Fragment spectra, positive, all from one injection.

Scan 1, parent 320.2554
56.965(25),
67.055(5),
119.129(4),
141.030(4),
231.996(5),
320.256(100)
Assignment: Low-mass fragments fit 119.129 C4H15N4+, 67.055 C5H7+. Retention time: 749 s.

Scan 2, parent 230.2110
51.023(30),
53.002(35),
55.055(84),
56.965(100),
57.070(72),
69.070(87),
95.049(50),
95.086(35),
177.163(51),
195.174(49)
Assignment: Likely formula C13H27NO2 ([M+H]+, ion C13H28NO2+). Retention time: 557 s.
Assigned peaks: 195.174 C13H23O+ (loss of H2O + NH3); 177.163 C13H21+ (loss of 2 H2O + NH3); 95.086 C7H11+; 95.049 C6H7O+; 69.070 C5H9+; 57.070 C4H9+; 55.055 C4H7+; 53.002 C3HO+; 51.023 C4H3+

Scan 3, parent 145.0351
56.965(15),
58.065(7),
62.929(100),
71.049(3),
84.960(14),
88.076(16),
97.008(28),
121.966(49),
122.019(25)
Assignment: Unassigned. Retention time: 640 s.

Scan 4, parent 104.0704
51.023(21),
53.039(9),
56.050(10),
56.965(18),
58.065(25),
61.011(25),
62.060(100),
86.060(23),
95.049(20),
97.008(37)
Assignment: [M+H]+ of C4H9NO2; best candidate, uncertain: N-(2-Hydroxyethyl)acetamide, CC(=O)NCCO. Retention time: 95 s.
Chance of each structure for C4H9NO2 [M+H]+: N-(2-Hydroxyethyl)acetamide, CC(=O)NCCO: 67%; 2-aminoethyl Acetate, CC(=O)OCCN: 4%; other: 29%
Assigned peaks: 86.060 C4H8NO+ (loss of H2O); 62.060 C2H8NO+ (loss of C2H2O); 58.065 C3H8N+ (loss of CH2O2); 56.050 C3H6N+ (loss of CH4O2); 51.023 C4H3+ (loss of 2 H2O + NH3)

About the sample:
Species: Homo sapiens
Acquired on: Q Exactive
Clinical group: first episode psychosis
Material: plasma
Study: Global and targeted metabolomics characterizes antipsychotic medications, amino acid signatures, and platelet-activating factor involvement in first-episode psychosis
